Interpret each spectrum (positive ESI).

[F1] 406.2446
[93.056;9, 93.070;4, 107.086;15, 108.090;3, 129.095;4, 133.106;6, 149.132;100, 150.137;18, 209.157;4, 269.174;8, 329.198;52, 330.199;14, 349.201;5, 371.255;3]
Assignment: Ion formula probably C19H36NO8+. This scan alone may not settle the call. Confidence 0.88. It comes off at 5.3 min.
Fragment ions: 93.070 C7H9+ | 107.086 C8H11+ | 149.132 C11H17+ | 269.174 C15H25O4+

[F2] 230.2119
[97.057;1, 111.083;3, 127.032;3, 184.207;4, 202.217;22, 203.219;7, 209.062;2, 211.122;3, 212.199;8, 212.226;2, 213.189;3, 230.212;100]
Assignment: The ion is C13H28NO2+. This scan alone may not settle the call. It comes off at 5.1 min.

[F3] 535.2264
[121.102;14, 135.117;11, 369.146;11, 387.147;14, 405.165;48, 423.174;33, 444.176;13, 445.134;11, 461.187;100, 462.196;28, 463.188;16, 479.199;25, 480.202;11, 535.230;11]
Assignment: By mass alone: 135.117 C10H15+. No confident formula. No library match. It comes off at 5.2 min.

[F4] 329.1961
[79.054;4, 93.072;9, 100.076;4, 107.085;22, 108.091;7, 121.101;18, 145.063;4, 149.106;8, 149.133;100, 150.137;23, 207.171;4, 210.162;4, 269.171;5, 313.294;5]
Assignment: Likely formula C17H28O6 ([M+H]+, ion C17H29O6+). This scan alone may not settle the call. Confidence 0.88. It comes off at 5.2 min.
Fragment ions: 79.054 C6H7+ | 107.085 C8H11+ | 121.101 C9H13+ | 149.133 C11H17+

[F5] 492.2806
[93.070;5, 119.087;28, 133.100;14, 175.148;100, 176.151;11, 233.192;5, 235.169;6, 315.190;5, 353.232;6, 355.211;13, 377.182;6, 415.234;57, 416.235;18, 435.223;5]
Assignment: Likely formula C23H38O10 ([M+NH4]+, ion C23H42NO10+). Confidence 0.83. It comes off at 5.4 min.
Possible structures for C23H38O10 [M+NH4]+ (probability): (4,6,7,9-tetraacetyloxy-5-propyldecan-2-yl) acetate, CCCC(C(CC(C)OC(C)=O)OC(C)=O)C(OC(C)=O)C(CC(C)OC(C)=O)OC(C)=O: 0.09 | CCCC(CC(CC(CC(CC(C)OC(C)=O)OC(C)=O)OC(C)=O)OC(C)=O)OC(C)=O (in silico): 0.05 | none of these: 0.86
Fragment ions: 93.070 C7H9+ | 133.100 C10H13+ | 175.148 C13H19+ | 235.169 C15H23O2+ | 353.232 C20H33O5+ | 355.211 C19H31O6+ | 435.223 C20H35O10+

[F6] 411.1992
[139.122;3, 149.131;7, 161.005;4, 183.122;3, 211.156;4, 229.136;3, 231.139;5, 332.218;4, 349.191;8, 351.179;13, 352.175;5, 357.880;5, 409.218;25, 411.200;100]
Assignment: Ion formula probably C19H32NaO8+. It comes off at 5.2 min.

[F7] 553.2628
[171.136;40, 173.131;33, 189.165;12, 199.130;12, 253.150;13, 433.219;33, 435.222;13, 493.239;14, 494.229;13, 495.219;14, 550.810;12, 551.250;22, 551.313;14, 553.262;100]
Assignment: Ion formula probably C26H42NaO11+. This scan alone may not settle the call. It comes off at 5.1 min.

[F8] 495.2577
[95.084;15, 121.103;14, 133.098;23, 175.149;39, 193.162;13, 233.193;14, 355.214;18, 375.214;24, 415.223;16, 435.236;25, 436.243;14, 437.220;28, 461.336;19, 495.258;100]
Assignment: Ion formula probably C24H40NaO9+. This scan alone may not settle the call. It comes off at 5.3 min.

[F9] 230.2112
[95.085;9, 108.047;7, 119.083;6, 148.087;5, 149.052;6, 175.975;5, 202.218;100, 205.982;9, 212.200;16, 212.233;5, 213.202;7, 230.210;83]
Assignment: Mass differences fit H2O to 212.200. No confident formula. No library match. It comes off at 5.2 min.

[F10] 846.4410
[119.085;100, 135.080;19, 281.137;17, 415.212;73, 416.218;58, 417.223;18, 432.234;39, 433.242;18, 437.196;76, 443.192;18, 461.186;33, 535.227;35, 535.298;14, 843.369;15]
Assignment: Ion formula probably C48H64NO12+. Another ion of the same compound would help confirm this. Confidence 0.77. It comes off at 5.2 min.
Fragment ions: 119.085 C9H11+ | 135.080 C9H11O+ | 415.212 C24H31O6+ | 416.218 C24H32O6+• | 432.234 C21H36O9+• | 433.242 C21H37O9+ | 437.196 C26H29O6+ | 443.192 C21H31O10+ | 535.298 C25H45NO11+•

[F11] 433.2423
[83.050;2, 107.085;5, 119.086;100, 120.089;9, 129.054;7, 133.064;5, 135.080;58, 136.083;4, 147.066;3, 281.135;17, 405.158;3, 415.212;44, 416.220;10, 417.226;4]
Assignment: By mass alone: 135.080 C9H11O+, 129.054 C6H9O3+, 119.086 C9H11+. No confident formula. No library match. It comes off at 5.2 min.

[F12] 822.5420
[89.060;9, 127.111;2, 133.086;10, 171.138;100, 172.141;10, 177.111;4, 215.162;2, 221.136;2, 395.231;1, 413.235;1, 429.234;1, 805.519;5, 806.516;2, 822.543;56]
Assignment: Likely CCCCCCCC(=O)OCCOCCOCCOCCOCCOCCOCCOCCOCCOCCOCCOCCOCCOCCOCCO (C38H76O17, [M+NH4]+). Confidence 0.73. It comes off at 5.1 min.
Possible structures for C38H76O17 [M+NH4]+ (probability): CCCCCCCC(=O)OCCOCCOCCOCCOCCOCCOCCOCCOCCOCCOCCOCCOCCOCCOCCO: 0.73 | CCCCC(CC)C(=O)OCCOCCOCCOCCOCCOCCOCCOCCOCCOCCOCCOCCOCCOCCOCCO: 0.04 | none of these: 0.23
Fragment ions: 89.060 C4H9O2+ (piece *CCOCCO) | 133.086 C6H13O3+ (piece *CCOCCOCCO) | 171.138 C10H19O2+ (piece *CCOC(=O)CCCCCCC) | 822.543 C38H80NO17+ (precursor)

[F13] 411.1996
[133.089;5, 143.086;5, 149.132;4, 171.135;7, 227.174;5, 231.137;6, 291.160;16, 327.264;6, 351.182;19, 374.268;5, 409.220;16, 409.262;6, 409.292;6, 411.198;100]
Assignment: Ion formula probably C19H32NaO8+. This scan alone may not settle the call. It comes off at 5.1 min.

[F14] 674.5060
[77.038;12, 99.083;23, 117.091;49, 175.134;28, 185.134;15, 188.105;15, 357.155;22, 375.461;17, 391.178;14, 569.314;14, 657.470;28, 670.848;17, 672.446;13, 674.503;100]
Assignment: The ion is C33H72NO12+. This scan alone may not settle the call. It comes off at 5.3 min.

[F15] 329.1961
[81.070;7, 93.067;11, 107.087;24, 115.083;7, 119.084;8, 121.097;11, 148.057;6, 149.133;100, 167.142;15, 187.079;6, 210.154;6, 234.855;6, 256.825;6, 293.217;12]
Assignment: Likely formula C17H28O6 ([M+H]+, ion C17H29O6+). Confidence 0.78. It comes off at 5.2 min.
Fragment ions: 81.070 C6H9+ | 149.133 C11H17+ | 167.142 C11H19O+

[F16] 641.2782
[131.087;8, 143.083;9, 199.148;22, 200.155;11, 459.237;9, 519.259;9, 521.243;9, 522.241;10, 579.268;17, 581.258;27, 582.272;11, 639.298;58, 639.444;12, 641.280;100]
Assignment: Mass differences fit C2H4O2 to 581.258. No confident formula. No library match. It comes off at 5.3 min.

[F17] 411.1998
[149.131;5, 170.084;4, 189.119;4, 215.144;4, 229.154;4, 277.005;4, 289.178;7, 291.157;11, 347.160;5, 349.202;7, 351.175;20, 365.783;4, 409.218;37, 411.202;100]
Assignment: No confident formula. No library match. It comes off at 5.2 min.

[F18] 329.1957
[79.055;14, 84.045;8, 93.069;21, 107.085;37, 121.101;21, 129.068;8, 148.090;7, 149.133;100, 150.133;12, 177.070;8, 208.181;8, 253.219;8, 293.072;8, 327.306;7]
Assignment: Likely formula C17H28O6 ([M+H]+, ion C17H29O6+). Confidence 0.78. It comes off at 5.3 min.
Fragment ions: 107.085 C8H11+ | 121.101 C9H13+ | 149.133 C11H17+ | 177.070 C14H9+

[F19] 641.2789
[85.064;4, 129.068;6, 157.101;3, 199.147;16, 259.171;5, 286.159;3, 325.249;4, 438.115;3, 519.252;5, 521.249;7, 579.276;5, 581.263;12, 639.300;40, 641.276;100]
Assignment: By mass alone: 157.101 C12H13+, 85.064 C5H9O+. No confident formula. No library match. It comes off at 5.3 min.

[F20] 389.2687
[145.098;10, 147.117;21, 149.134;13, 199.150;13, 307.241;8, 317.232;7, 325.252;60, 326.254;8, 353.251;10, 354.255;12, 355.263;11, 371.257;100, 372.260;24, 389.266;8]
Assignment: Likely formula C24H36O4 ([M+H]+, ion C24H37O4+). Confidence 0.80. It comes off at 5.1 min.
Possible structures for C24H36O4 [M+H]+ (probability): 3,12-Diketocholanic acid, CC(CCC(=O)O)C1CCC2C3CCC4CC(=O)CCC4(C)C3CC(=O)C12C: 0.32 | 7,12-Dioxo-5beta-cholan-24-oic acid, CC(CCC(=O)O)C1CCC2C3C(=O)CC4CCCCC4(C)C3CC(=O)C12C: 0.05 | none of these: 0.63
Fragment ions: 147.117 C11H15+ | 307.241 C23H31+ | 325.252 C23H33O+ | 354.255 C24H34O2+• | 371.257 C24H35O3+ | 389.266 C24H37O4+ (precursor)

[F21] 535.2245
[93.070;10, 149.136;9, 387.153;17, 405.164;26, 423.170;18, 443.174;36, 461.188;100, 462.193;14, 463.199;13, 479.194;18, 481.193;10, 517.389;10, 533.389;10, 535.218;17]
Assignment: Mass differences fit 3 H2O to 481.193. By mass alone: 93.070 C7H9+. No confident formula. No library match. It comes off at 5.3 min.

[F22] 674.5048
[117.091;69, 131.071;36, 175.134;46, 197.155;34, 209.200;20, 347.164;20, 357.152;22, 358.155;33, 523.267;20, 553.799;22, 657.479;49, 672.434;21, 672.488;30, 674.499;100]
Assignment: Mass differences fit NH3 to 657.479. By mass alone: 117.091 C6H13O2+. No confident formula. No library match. It comes off at 5.3 min.

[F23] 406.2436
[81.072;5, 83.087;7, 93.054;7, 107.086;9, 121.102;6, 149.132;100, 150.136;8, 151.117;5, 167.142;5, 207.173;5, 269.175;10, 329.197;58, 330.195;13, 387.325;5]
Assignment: Ion formula probably C19H36NO8+. This scan alone may not settle the call. Confidence 0.81. It comes off at 5.2 min.
Fragment ions: 107.086 C8H11+ | 121.102 C9H13+ | 149.132 C11H17+ | 167.142 C11H19O+ | 269.175 C15H25O4+ | 329.197 C17H29O6+

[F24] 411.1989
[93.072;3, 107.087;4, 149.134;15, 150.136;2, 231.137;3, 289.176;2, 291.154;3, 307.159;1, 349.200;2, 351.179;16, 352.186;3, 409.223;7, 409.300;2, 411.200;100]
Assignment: Ion formula probably C19H32NaO8+. This scan alone may not settle the call. It comes off at 5.3 min.

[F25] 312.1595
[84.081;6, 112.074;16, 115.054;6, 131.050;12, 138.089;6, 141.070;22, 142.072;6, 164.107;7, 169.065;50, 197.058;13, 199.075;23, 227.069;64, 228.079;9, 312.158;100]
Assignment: Tentatively Piperettine, O=C(C=CC=CC=Cc1ccc2c(c1)OCO2)N1CCCCC1 (C19H21NO3, [M+H]+). Likely class: Benzodioxoles. Confidence 0.68. It comes off at 5.4 min.
Possible structures for C19H21NO3 [M+H]+ (probability): Piperettine, O=C(C=CC=CC=Cc1ccc2c(c1)OCO2)N1CCCCC1: 0.68 | none of these: 0.32
Fragment ions: 84.081 C5H10N+ | 115.054 C9H7+ | 131.050 C9H7O+ | 141.070 C11H9+ | 164.107 C10H14NO+ | 169.065 C12H9O+ | 199.075 C13H11O2+ | 227.069 C14H11O3+ | 228.079 C14H12O3+• | 312.158 C19H22NO3+ (precursor)

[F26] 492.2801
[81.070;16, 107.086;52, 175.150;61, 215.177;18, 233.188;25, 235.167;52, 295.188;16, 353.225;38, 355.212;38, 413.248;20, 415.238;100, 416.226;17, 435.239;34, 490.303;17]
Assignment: The ion is C23H42NO10+. This scan alone may not settle the call. It comes off at 5.3 min.

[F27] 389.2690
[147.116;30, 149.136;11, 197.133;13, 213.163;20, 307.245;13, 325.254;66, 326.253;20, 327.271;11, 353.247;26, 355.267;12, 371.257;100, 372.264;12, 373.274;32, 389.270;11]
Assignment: The ion is C24H37O4+. It comes off at 5.1 min.

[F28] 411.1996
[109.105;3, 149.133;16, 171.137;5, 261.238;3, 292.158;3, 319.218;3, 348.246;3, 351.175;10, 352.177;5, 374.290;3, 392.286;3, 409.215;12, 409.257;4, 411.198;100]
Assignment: Ion formula probably C19H32NaO8+. This scan alone may not settle the call. It comes off at 5.1 min.

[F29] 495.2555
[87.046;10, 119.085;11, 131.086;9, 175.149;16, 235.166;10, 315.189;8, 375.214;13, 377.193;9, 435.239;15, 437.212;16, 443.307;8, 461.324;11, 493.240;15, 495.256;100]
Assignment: Ion formula probably C24H40NaO9+. This scan alone may not settle the call. It comes off at 5.3 min.

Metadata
Organism: Homo sapiens
Mass spectrometer: maXis
Study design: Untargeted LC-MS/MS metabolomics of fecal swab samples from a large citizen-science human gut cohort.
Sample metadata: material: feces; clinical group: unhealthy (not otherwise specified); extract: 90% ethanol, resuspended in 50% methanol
Data set: AmericanGut3K dataset
Keywords: Fecal
Repository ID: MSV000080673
